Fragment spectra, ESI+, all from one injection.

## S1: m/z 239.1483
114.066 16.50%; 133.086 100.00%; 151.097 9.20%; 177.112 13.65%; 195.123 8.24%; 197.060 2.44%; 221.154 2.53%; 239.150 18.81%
Likely pentaethylene glycol, OCCOCCOCCOCCOCCO (C10H22O6, [M+H]+). Class: Organooxygen compounds. (p = 0.73). Retention time: 3.2 min.
Structure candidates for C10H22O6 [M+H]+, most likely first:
pentaethylene glycol, OCCOCCOCCOCCOCCO 0.73
none of these 0.27
Annotated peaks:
133.086 = C6H13O3+ (piece *CCOCCOCCO)
151.097 = C6H15O4+ (piece *OCCOCCOCCO)
177.112 = C8H17O4+ (piece *CCOCCOCCOCCO)
195.123 = C8H19O5+ (loss of C2H4O)
239.150 = C10H23O6+ (precursor)

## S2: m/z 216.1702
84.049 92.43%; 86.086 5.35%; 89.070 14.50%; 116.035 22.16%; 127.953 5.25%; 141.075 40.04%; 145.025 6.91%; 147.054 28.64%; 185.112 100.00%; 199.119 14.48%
Ion formula C10H22N3O2+; adduct and structure open. A better scan would help confirm this. Much of the strong signal is not assigned to this ion. Retention time: 3.9 min.

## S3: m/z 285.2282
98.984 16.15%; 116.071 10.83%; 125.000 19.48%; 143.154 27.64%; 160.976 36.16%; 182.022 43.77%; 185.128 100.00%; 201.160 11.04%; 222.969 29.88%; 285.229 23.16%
By mass alone: 143.154 C8H19N2+, 116.071 C5H10NO2+. Retention time: 5.9 min.

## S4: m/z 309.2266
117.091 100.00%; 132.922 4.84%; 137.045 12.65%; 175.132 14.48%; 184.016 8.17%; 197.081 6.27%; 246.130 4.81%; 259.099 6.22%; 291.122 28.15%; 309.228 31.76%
C15H33O6+; most likely C15H32O6 as [M+H]+. No structure assigned. Class: Organooxygen compounds. A better scan would help confirm this. (p = 0.90). Retention time: 4.6 min.
Structure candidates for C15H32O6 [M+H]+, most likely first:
PPG (5), CC(O)COC(C)COC(C)COC(C)COC(C)CO 0.18
OCCCOCCCOCCCOCCCOCCCO 0.09
CC(O)COCC(C)OC(C)COCC(C)OC(C)CO 0.07
CC(O)COC(C)COCC(C)OCC(C)OCC(C)O 0.04
CC(O)COCC(C)OCC(C)OCC(C)OCC(C)O (in silico) 0.03
none of these 0.59
Annotated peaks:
117.091 = C6H13O2+
137.045 = C4H9O5+
175.132 = C9H19O3+
309.228 = C15H33O6+ (precursor)

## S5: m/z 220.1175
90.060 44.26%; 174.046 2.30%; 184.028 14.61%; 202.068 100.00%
Best ion formula, uncertain: C9H18NO5+. Much of the strong signal is not assigned to this ion. Retention time: 2.7 min.

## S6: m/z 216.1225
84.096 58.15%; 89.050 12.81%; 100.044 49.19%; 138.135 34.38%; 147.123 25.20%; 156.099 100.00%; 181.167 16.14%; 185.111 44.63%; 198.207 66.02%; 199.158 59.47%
Best ion formula, uncertain: C10H18NO4+. Much of the strong signal is not assigned to this ion. Retention time: 5.1 min.

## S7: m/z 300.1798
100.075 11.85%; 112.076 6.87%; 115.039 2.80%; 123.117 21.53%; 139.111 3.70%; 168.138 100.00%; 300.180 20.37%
Best ion formula, uncertain: C15H26NO5+. (p = 0.75). Retention time: 5.3 min.
Annotated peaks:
100.075 = C5H10NO+
112.076 = C6H10NO+
123.117 = C9H15+
168.138 = C10H18NO+
300.180 = C15H26NO5+ (precursor)

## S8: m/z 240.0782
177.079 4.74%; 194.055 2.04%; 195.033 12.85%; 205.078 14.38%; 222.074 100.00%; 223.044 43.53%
Ion formula C12H15ClNO2+; adduct and structure open. A better scan would help confirm this. Much of the strong signal is not assigned to this ion. Retention time: 4.2 min.

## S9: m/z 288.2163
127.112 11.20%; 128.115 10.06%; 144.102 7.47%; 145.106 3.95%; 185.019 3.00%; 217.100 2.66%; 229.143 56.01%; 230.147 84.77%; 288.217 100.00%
Ion formula C15H30NO4+; adduct and structure open. Retention time: 4.6 min.

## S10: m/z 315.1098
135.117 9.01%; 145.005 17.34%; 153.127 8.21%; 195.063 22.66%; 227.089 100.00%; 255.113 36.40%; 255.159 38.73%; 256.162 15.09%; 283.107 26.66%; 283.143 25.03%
By mass alone: 153.127 C10H17O+, 135.117 C10H15+. Retention time: 5.7 min.

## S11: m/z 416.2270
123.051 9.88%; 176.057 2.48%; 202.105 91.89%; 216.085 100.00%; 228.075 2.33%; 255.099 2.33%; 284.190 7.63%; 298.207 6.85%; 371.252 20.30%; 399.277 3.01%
Ion formula C20H34NO8+; adduct and structure open. A better scan would help confirm this. Much of the strong signal is not assigned to this ion. Retention time: 3.2 min.

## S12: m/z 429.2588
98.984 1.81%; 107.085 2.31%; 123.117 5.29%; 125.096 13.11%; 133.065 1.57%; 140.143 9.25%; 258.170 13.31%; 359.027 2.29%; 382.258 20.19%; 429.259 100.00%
Candidate ion formulas, none certain: C21H37N2O7+ (83% of fragment height). By mass alone: 140.143 C9H18N+, 123.117 C9H15+, 107.085 C8H11+. Retention time: 5.1 min.

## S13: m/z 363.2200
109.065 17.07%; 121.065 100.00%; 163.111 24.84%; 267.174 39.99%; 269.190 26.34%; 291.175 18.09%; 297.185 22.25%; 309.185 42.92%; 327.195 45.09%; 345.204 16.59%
Reads as calcium adduct ion (CaC17H38NO2Cl+). (p = 0.60). Retention time: 5.1 min.

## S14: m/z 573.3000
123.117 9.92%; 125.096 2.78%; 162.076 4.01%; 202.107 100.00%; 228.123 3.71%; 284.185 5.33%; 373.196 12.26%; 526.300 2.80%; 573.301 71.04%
Candidate ion formulas, none certain: C27H45N2O11+ (96% of fragment height). By mass alone: 123.117 C9H15+. Retention time: 5.2 min.

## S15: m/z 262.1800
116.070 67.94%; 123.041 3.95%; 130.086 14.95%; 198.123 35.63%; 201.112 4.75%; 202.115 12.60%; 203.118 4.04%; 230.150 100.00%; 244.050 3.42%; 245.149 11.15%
By mass alone: 130.086 C6H12NO2+, 116.070 C5H10NO2+. Retention time: 3.9 min.

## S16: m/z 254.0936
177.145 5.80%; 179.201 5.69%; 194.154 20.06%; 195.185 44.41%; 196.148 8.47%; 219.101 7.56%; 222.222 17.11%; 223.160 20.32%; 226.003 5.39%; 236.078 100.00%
Ion formula C13H17ClNO2+; adduct and structure open. A better scan would help confirm this. Much of the strong signal is not assigned to this ion. Retention time: 4.3 min.

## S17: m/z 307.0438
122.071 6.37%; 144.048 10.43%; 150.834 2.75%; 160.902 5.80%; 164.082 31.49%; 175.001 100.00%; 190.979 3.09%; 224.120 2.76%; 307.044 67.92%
Mass differences fit C5H8O4 to 175.001. By mass alone: 122.071 C6H8N3+. Retention time: 3.7 min.

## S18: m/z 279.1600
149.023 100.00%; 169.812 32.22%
C16H23O4+; most likely C16H22O4 as [M+H]+. No structure assigned. Class: Benzene and substituted derivatives. A better scan would help confirm this. (p = 0.70). Retention time: 0.1 min.
Structure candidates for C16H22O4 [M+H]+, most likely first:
Octyl hydrogen phthalate, CCCCCCCCOC(=O)c1ccccc1C(=O)O 0.21
none of these 0.79
Annotated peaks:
149.023 = C8H5O3+

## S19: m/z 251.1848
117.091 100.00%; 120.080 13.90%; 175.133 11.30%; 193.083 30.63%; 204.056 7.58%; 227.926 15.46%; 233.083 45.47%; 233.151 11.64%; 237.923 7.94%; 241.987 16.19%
By mass alone: 120.080 C8H10N+. Retention time: 4.2 min.

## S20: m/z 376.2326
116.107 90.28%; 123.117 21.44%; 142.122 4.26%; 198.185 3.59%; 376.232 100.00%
Candidate ion formulas, none certain: C18H34NO7+ (78% of fragment height). By mass alone: 123.117 C9H15+. Retention time: 5.2 min.

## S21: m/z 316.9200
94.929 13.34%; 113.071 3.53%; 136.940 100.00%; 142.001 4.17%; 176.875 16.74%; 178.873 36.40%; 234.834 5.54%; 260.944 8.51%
Likely inorganic or metal-containing ion. (p = 0.80). Retention time: 3.5 min.

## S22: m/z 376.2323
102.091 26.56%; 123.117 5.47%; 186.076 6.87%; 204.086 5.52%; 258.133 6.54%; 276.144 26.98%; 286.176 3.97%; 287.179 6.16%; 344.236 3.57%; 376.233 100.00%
Candidate ion formulas, none certain: C18H34NO7+ (80% of fragment height). If right, neutral C18H33NO7, [M+H]+. Under C18H34NO7+: fragment formulas: 276.144 C12H22NO6+, 258.133 C12H20NO5+, 204.086 C8H14NO5+, 186.076 C8H12NO4+, 123.117 C9H15+, 102.091 C5H12NO+. Retention time: 4.1 min.

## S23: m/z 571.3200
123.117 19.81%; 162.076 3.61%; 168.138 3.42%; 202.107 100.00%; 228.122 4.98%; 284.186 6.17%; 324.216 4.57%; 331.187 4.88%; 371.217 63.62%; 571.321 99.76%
Candidate ion formulas, none certain: C28H47N2O10+ (92% of fragment height). By mass alone: 123.117 C9H15+. Retention time: 5.3 min.

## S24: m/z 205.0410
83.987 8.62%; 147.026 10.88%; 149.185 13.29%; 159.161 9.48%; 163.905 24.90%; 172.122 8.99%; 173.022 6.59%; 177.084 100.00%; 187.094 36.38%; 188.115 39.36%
Ion formula C12H10ClO+; adduct and structure open. A better scan would help confirm this. Much of the strong signal is not assigned to this ion. Retention time: 4.3 min.

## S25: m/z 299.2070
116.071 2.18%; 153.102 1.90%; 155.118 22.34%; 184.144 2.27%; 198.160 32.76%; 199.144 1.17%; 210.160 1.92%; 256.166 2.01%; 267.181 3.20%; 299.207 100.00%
Candidate ion formulas, none certain: C14H27N4O3+ (97% of fragment height). If right, neutral C14H26N4O3, [M+H]+. Under C14H27N4O3+: peaks explained: 267.181 C13H23N4O2+, 256.166 C12H22N3O3+, 210.160 C11H20N3O+, 198.160 C10H20N3O+, 184.144 C9H18N3O+, 155.118 C8H15N2O+, 153.102 C8H13N2O+, 116.071 C5H10NO2+. Retention time: 3.9 min.

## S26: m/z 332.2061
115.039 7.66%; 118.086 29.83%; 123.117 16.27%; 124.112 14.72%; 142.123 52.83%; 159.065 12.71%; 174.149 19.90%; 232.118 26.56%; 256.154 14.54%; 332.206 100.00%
Best ion formula, uncertain: C16H30NO6+. (p = 0.83). Retention time: 5.9 min.
Annotated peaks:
115.039 = C5H7O3+
118.086 = C5H12NO2+
123.117 = C9H15+
124.112 = C8H14N+
142.123 = C8H16NO+
159.065 = C7H11O4+
174.149 = C9H20NO2+
232.118 = C10H18NO5+
256.154 = C13H22NO4+ (loss of C3H8O2)
332.206 = C16H30NO6+ (precursor)

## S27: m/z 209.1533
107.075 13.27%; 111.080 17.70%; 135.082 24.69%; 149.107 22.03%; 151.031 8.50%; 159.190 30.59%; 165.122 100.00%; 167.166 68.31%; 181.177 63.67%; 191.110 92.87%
Ion formula C13H21O2+; adduct and structure open. A better scan would help confirm this. Much of the strong signal is not assigned to this ion. Retention time: 5.5 min.

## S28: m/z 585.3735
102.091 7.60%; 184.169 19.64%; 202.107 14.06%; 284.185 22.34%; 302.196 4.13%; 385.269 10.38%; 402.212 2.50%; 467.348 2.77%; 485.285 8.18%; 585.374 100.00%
Best ion formula, uncertain: C30H53N2O9+. (p = 0.66). Retention time: 4.0 min.
Annotated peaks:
102.091 = C5H12NO+
184.169 = C11H22NO+
202.107 = C9H16NO4+
284.185 = C15H26NO4+
302.196 = C15H28NO5+
385.269 = C20H37N2O5+
402.212 = C19H32NO8+
467.348 = C26H47N2O5+
485.285 = C24H41N2O8+
585.374 = C30H53N2O9+ (precursor)

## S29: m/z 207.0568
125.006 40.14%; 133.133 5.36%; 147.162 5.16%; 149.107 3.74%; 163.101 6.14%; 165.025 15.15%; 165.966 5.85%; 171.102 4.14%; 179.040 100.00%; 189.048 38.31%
Ion formula C12H12ClO+; adduct and structure open. A better scan would help confirm this. Much of the strong signal is not assigned to this ion. Retention time: 5.7 min.

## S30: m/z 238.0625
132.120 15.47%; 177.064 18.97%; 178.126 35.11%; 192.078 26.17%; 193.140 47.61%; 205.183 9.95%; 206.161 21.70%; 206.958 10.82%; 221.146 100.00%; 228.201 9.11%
Ion formula C12H13ClNO2+; adduct and structure open. A better scan would help confirm this. Much of the strong signal is not assigned to this ion. Retention time: 5.5 min.

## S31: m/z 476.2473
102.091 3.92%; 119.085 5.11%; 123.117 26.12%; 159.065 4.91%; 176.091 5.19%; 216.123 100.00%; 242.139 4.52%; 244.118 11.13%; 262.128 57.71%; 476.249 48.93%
Candidate ion formulas, none certain: C22H38NO10+ (98% of fragment height). Under C22H38NO10+: assigned ions: 262.128 C11H20NO6+, 244.118 C11H18NO5+, 242.139 C12H20NO4+, 216.123 C10H18NO4+, 176.091 C7H14NO4+, 159.065 C7H11O4+, 123.117 C9H15+, 119.085 C9H11+. Retention time: 5.7 min.

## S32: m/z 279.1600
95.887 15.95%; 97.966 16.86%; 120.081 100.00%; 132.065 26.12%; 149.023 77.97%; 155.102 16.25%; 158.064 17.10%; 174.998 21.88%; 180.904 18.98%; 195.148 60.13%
By mass alone: 120.081 C8H10N+. Retention time: 3.8 min.

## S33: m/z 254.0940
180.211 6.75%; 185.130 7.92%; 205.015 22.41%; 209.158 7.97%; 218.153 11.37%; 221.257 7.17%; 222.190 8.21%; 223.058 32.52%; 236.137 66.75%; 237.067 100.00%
Ion formula C13H17ClNO2+; adduct and structure open. A better scan would help confirm this. Much of the strong signal is not assigned to this ion. Retention time: 5.4 min.

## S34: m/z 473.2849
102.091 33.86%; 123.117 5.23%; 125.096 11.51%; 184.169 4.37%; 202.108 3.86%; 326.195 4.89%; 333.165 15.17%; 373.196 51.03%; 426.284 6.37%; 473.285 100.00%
Candidate ion formulas, none certain: C23H41N2O8+ (87% of fragment height). By mass alone: 125.096 C8H13O+, 123.117 C9H15+. Retention time: 5.2 min.

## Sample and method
Organism: Papio anubis
Instrument: LTQ Orbitrap Velos (Thermo Scientific)
Study design: Study of how moderate maternal nutrient restriction causing intrauterine growth restriction affects fetal baboon cardiac tissue. Lipidomics of fetal heart tissue was done, with fetuses from control-fed or 70% diet-restricted mothers.
Sample metadata: material: fetal cardiac tissue
Title: MetaboLights MTBLS426 - GNPS Sexual dimorphism in the fetal cardiac response to maternal nutrient restriction.
Repository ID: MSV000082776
